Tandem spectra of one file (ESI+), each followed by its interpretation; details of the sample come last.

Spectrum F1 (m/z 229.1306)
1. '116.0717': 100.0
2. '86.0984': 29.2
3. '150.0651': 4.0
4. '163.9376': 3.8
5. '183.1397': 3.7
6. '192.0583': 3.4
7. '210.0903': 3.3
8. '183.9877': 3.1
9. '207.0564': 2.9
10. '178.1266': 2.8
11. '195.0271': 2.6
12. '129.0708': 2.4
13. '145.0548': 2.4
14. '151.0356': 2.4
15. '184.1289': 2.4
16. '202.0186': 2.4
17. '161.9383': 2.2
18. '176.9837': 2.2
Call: Ion formula probably C12H18N2NaO+. This ion alone may not settle the call. Some main peaks are unassigned, so the spectrum may be mixed. Observed at 70 s.

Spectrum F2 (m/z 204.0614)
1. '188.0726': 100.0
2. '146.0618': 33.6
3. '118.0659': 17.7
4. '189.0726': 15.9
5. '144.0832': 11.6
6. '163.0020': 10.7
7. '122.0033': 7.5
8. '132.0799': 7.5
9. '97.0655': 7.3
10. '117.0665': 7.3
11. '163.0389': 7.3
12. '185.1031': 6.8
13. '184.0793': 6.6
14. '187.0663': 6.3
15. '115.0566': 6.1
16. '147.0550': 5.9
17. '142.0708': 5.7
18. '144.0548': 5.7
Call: Ion formula probably C9H11NNaO3+. This ion alone may not settle the call. Some main peaks are unassigned, so the spectrum may be mixed. Observed at 63 s.

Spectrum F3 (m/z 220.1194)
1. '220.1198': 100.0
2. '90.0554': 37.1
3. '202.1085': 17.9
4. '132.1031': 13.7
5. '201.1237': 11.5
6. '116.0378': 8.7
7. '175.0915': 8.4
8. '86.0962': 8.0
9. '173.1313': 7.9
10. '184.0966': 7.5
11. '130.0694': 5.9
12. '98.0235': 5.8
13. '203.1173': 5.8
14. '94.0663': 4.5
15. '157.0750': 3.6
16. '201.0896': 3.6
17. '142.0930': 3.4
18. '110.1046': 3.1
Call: Likely formula C9H17NO5 ([M+H]+, ion C9H18NO5+). Observed at 37 s.
Peaks:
- 86.0962 C5H12N+ loss of C4H6O5
- 90.0554 C3H8NO2+ loss of C6H10O3
- 94.0663 C6H8N+ loss of C3H10O5
- 98.0235 C4H4NO2+ loss of C5H14O3
- 132.1031 C6H14NO2+ loss of C3H4O3
- 184.0966 C9H14NO3+ loss of 2 H2O
- 202.1085 C9H16NO4+ loss of H2O
- 220.1198 C9H18NO5+ precursor
Candidates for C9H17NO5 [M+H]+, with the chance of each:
- pantothenic acid, CC(C)(CO)C(O)C(=O)NCCC(=O)O, p=0.36
- 2-[(2,4-dihydroxy-3-methylpentanoyl)amino]propanoic acid, CC(NC(=O)C(O)C(C)C(C)O)C(=O)O, p=0.04
- 2-[(2,4-dihydroxy-3,3-dimethylbutanoyl)amino]propanoic acid, CC(NC(=O)C(O)C(C)(C)CO)C(=O)O, p=0.04
- other, p=0.56

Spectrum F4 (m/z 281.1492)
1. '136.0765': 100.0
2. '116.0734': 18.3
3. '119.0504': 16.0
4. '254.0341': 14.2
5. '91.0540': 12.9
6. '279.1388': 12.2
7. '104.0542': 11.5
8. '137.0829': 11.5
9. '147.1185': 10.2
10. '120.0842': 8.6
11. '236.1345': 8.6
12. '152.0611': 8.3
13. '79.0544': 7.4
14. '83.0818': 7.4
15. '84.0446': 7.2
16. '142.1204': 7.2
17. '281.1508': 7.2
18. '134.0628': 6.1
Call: Likely formula C14H20N2O4 ([M+H]+, ion C14H21N2O4+). Class: Carboxylic acids and derivatives. Observed at 41 s.
Peaks:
- 79.0544 C6H7+
- 84.0446 C4H6NO+ loss of C10H15NO3
- 91.0540 C7H7+ loss of C7H14N2O4
- 119.0504 C8H7O+ loss of C6H14N2O3
- 134.0628 C8H8NO+ loss of C6H13NO3
- 136.0765 C8H10NO+ loss of C6H11NO3
- 137.0829 C5H13O4+ loss of C9H8N2
- 147.1185 C11H15+ loss of C3H6N2O4
- 281.1508 C14H21N2O4+ precursor
Candidates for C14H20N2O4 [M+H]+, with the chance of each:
- Tyrosyl-Valine, CC(C)C(NC(=O)C(N)Cc1ccc(O)cc1)C(=O)O, p=0.16
- CCCC(NC(=O)C(N)Cc1ccc(O)cc1)C(=O)O (in silico), p=0.05
- other, p=0.79

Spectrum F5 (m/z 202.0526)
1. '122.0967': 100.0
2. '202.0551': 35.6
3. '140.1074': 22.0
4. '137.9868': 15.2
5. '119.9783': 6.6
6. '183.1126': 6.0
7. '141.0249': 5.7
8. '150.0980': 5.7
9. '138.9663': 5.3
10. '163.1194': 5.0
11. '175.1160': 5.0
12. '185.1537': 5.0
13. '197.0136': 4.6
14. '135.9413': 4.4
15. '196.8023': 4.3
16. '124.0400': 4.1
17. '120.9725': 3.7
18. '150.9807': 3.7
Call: Likely Cyclamate, O=S(=O)(O)NC1CCCCC1 (C6H13NO3S, [M+Na]+). Class: Organic sulfuric acids and derivatives. A better scan would help confirm this. Observed at 50 s.
Peaks:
- 122.0967 C6H13NNa+ loss of SO3
Candidates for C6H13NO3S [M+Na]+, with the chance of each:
- Cyclamate, O=S(=O)(O)NC1CCCCC1, p=0.86
- other, p=0.14

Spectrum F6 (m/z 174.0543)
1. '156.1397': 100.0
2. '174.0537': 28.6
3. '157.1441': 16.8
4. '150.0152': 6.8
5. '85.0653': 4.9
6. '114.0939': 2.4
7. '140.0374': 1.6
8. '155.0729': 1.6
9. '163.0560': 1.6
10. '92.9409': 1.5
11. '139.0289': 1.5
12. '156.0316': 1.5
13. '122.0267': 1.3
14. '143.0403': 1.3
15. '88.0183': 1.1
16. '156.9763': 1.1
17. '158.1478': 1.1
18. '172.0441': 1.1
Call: Ion formula probably C8H9NNaO2+. This ion alone may not settle the call. Observed at 42 s.

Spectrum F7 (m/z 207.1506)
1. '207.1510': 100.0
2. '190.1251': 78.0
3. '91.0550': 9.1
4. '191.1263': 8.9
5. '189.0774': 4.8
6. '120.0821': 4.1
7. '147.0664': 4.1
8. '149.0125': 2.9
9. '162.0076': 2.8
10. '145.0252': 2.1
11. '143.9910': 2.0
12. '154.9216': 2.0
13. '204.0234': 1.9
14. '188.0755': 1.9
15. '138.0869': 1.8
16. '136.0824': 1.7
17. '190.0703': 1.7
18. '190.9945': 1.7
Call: Likely formula C12H18N2O ([M+H]+, ion C12H19N2O+). A better scan would help confirm this. Observed at 64 s.
Peaks:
- 91.0550 C7H7+ loss of C5H12N2O
- 120.0821 C8H10N+ loss of C4H9NO
- 190.1251 C12H16NO+ loss of NH3
- 207.1510 C12H19N2O+ precursor

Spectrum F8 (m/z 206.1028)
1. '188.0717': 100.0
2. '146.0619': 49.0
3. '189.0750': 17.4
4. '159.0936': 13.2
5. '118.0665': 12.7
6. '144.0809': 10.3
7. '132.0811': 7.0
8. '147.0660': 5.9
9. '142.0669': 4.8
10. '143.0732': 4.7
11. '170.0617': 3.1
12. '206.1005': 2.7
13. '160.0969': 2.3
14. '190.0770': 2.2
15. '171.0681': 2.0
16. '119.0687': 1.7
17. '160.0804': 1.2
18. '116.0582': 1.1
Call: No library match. No formula scored well. Observed at 58 s.

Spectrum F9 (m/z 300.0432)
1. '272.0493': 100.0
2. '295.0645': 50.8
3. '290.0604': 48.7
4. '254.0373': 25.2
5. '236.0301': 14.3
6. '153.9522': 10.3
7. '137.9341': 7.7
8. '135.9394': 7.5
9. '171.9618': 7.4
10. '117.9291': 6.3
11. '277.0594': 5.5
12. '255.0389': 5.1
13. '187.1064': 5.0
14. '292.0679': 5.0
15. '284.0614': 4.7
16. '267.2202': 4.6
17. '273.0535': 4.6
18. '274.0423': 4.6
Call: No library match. No formula scored well. Mass differences fit CO to 272.0493, CH2O2 to 254.0373, CH2O2 + H2O to 236.0301. Observed at 54 s.

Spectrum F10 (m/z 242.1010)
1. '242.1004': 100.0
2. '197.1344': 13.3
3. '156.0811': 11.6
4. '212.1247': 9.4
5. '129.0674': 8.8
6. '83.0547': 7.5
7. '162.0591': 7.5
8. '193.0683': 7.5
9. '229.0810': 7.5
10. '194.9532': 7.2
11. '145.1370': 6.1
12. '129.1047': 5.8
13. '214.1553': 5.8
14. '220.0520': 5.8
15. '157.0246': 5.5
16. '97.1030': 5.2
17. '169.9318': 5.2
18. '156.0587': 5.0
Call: Ion formula probably C9H17NNaO5+. This ion alone may not settle the call. Observed at 36 s.

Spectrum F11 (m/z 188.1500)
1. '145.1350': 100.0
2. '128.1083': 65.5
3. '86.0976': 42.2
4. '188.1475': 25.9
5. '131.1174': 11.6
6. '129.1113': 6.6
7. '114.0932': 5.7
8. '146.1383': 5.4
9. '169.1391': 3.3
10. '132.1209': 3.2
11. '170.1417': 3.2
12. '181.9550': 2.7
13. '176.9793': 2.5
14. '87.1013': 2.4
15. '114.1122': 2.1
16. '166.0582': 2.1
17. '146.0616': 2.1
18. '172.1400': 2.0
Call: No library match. No formula scored well. Fragments with one fitting formula: 86.0976 C5H12N+. Often a marker: 86.0976 (leucine or isoleucine immonium); isomers are possible. Observed at 47 s.

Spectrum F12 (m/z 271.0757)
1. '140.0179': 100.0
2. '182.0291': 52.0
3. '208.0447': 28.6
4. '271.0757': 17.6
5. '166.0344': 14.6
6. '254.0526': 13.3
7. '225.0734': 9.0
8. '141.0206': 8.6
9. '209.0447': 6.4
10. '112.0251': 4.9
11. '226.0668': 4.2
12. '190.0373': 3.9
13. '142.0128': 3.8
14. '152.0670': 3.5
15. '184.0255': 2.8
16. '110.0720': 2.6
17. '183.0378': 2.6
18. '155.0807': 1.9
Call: Likely 3-(Cystein-S-yl)paracetamol, CC(=O)Nc1ccc(O)c(SCC(N)C(=O)O)c1 (C11H14N2O4S, [M+H]+). Class: Carboxylic acids and derivatives. Observed at 35 s.
Peaks:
- 140.0179 C6H6NOS+ loss of C5H9NO3
- 166.0344 C8H8NOS+ loss of C3H7NO3
- 182.0291 C8H8NO2S+ (*Sc1cc(NC(C)=O)ccc1O)
- 208.0447 C10H10NO2S+ loss of CH5NO2
- 225.0734 C10H13N2O2S+ loss of CH2O2
- 254.0526 C11H12NO4S+ loss of NH3
- 271.0757 C11H15N2O4S+ precursor
Candidates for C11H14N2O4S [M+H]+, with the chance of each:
- 3-(Cystein-S-yl)paracetamol, CC(=O)Nc1ccc(O)c(SCC(N)C(=O)O)c1, p=0.72
- CC(=O)Nc1ccc(O)cc1SCC(N)C(=O)O, p=0.04
- other, p=0.24

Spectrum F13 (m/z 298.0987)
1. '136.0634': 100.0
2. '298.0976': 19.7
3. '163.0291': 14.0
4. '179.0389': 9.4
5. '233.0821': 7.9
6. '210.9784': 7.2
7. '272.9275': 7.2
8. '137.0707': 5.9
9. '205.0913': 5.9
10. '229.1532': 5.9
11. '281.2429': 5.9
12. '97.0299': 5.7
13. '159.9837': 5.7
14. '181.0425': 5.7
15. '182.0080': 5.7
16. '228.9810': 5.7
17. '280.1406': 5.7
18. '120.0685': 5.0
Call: [M+H]+ of C11H15N5O3S; best candidate, uncertain: 5'-methylthioadenosine, CSCC1OC(n2cnc3c(N)ncnc32)C(O)C1O. Class: 5'-deoxyribonucleosides. Observed at 65 s.
Peaks:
- 97.0299 C5H5O2+
- 136.0634 C5H6N5+ loss of C6H10O3S
- 159.9837 C3H2N3O3S+ loss of C8H14N2
- 179.0389 C7H7N4S+ loss of C4H9NO3
- 298.0976 C11H16N5O3S+ precursor
Candidates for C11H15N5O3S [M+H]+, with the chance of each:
- 5'-methylthioadenosine, CSCC1OC(n2cnc3c(N)ncnc32)C(O)C1O, p=0.56
- CSC1C(O)C(CO)OC1n1cnc2c(N)ncnc21, p=0.03
- other, p=0.41

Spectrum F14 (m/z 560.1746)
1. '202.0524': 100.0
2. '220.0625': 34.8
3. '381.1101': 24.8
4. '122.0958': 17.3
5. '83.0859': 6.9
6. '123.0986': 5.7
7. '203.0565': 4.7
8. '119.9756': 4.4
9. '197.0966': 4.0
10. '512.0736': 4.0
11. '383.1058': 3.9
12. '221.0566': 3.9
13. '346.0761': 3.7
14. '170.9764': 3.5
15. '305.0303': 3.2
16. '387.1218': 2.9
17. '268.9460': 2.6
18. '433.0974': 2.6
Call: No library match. Ranked ion formulas (unconfirmed): C20H35NO15P+, score 0.17. Fragments with one fitting formula: 83.0859 C6H11+. Observed at 52 s.

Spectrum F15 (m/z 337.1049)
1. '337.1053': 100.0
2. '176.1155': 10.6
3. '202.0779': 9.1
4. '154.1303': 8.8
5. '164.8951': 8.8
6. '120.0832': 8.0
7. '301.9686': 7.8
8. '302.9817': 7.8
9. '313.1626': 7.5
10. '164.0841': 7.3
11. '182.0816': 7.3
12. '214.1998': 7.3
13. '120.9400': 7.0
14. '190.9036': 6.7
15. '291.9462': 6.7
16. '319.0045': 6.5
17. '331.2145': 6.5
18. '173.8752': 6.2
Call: Ion formula probably C18H18NaO5+. This ion alone may not settle the call. Observed at 37 s.

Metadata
Organism: Homo sapiens
MS platform: impact
Study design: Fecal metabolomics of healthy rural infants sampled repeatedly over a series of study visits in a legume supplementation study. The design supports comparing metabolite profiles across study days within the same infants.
Sample: extract: ethanol-water (9:1); method: C18 reverse phase, ESI positive, Maxis Impact HD; clinical group: healthy; material: feces; time: day 18
Study: Malawi Legume Study
Repository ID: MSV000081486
